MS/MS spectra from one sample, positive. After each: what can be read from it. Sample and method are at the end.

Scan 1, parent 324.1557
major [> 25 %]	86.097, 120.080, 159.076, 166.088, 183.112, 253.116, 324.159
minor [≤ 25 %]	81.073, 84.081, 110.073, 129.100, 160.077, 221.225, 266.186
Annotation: Ion formula probably C15H22N3O5+. Retention time: 2.1 min.

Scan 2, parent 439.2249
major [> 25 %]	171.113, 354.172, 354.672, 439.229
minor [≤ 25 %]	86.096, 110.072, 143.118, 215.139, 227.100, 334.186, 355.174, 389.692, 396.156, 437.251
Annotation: Fragments with one fitting formula: 171.113 C8H15N2O2+, 143.118 C7H15N2O+. Retention time: 2.1 min.

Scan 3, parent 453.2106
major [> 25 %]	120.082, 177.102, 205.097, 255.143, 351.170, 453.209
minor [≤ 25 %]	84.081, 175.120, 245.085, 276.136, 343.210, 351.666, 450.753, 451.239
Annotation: Fragments with one fitting formula: 84.081 C5H10N+. Possible markers: 84.081 (lysine or pipecolate immonium). Retention time: 2.2 min.

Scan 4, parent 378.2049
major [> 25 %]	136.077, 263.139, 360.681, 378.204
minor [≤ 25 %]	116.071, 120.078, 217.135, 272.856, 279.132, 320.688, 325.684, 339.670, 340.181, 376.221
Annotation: No annotation. Retention time: 2.2 min.

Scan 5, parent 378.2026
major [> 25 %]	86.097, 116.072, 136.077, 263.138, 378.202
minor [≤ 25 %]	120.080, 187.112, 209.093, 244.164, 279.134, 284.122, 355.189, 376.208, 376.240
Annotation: Ion formula probably C19H28N3O5+. This scan alone may not settle the call. Retention time: 2.2 min.

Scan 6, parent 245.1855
major [> 25 %]	86.097 [C5H12N+], 245.185 [C12H25N2O3+ (precursor)]
minor [≤ 25 %]	87.054, 132.100, 133.101, 135.096, 143.115, 145.117, 165.002, 174.135, 186.947, 202.990, 224.967, 228.933
Annotation: C12H25N2O3+; most likely C12H24N2O3 as [M+H]+. No structure assigned. This scan alone may not settle the call. Estimated probability 0.87. Retention time: 2.2 min.
Ranked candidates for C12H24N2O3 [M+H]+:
Leucylleucine, CC(C)CC(N)C(=O)NC(CC(C)C)C(=O)O (0.23)
H-Leu-Ile-OH, CCC(C)C(NC(=O)C(N)CC(C)C)C(=O)O (0.06)
H-Ile-Leu-OH, CCC(C)C(N)C(=O)NC(CC(C)C)C(=O)O (0.03)
none of these (0.68)

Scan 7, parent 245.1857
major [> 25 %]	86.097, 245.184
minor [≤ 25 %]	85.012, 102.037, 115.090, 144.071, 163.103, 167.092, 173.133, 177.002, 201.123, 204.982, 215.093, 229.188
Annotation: Fragments with one fitting formula: 86.097 C5H12N+. Possible markers: 86.097 (leucine or isoleucine immonium). Tentative formulas, best first: C12H25N2O3+, score 0.10. Retention time: 2.2 min.

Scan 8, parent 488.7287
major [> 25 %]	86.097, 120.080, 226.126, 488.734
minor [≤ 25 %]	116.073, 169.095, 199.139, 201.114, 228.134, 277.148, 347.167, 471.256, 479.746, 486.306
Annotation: Fragments with one fitting formula: 120.080 C8H10N+, 86.097 C5H12N+. Possible markers: 120.080 (phenylalanine immonium), 86.097 (leucine or isoleucine immonium). Retention time: 2.3 min.

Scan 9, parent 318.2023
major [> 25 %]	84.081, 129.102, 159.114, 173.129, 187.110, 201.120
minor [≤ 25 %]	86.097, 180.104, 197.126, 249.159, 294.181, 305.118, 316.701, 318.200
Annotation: Ion formula probably C14H28N3O5+. This scan alone may not settle the call. Retention time: 2.3 min.

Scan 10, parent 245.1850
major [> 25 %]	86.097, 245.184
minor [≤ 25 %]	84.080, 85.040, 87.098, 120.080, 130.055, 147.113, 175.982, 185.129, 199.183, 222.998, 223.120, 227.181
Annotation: Tentative formulas, best first: C12H25N2O3+, score 0.63. The first would be C12H24N2O3 as [M+H]+. Under C12H25N2O3+: main product ions: 185.129 C9H17N2O2+, 147.113 C6H15N2O2+, 120.080 C8H10N+, 86.097 C5H12N+, 85.040 C3H5N2O+, 84.080 C5H10N+. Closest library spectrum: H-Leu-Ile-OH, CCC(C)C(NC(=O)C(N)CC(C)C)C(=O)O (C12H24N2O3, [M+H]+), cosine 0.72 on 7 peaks; too weak to name it. Retention time: 2.3 min.

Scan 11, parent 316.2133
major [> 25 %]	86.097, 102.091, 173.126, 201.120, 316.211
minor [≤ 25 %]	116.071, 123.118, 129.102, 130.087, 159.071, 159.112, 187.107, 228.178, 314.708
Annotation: Ion formula probably C16H30NO5+. This scan alone may not settle the call. Retention time: 2.3 min.

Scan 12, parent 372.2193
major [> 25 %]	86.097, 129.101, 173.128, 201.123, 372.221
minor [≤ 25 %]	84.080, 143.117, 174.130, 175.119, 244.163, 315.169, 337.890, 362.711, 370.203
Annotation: Fragments with one fitting formula: 86.097 C5H12N+, 84.080 C5H10N+. Possible markers: 86.097 (leucine or isoleucine immonium), 84.080 (lysine or pipecolate immonium). Retention time: 2.4 min.

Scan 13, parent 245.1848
major [> 25 %]	86.097 [C5H12N+], 245.184 [C12H25N2O3+ (precursor)]
minor [≤ 25 %]	84.084, 85.041, 115.090, 120.082, 129.105, 130.109, 132.103, 155.973, 189.131, 199.184, 216.129, 240.998
Annotation: C12H25N2O3+; most likely C12H24N2O3 as [M+H]+. No structure assigned. Class: Carboxylic acids and derivatives. Estimated probability 0.70. Retention time: 2.4 min.
Ranked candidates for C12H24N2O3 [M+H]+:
Leucylleucine, CC(C)CC(N)C(=O)NC(CC(C)C)C(=O)O (0.20)
H-Leu-Ile-OH, CCC(C)C(NC(=O)C(N)CC(C)C)C(=O)O (0.05)
none of these (0.75)

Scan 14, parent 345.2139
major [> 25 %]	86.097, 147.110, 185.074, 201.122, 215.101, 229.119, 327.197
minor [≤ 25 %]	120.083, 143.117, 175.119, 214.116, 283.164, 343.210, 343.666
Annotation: Ion formula probably C15H29N4O5+. This scan alone may not settle the call. Retention time: 2.4 min.

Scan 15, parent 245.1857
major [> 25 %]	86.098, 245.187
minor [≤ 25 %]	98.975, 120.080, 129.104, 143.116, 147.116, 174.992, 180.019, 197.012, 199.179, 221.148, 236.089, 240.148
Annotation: C12H25N2O3+; most likely C12H24N2O3 as [M+H]+. No structure assigned. Some main peaks are unassigned, so the spectrum may be mixed. Retention time: 2.4 min.

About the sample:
Source: Mus musculus
Acquired on: maXis
Preparation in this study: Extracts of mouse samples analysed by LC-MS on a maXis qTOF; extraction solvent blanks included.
Sample: genotype: wild type; model: MUP-uPA
Dataset: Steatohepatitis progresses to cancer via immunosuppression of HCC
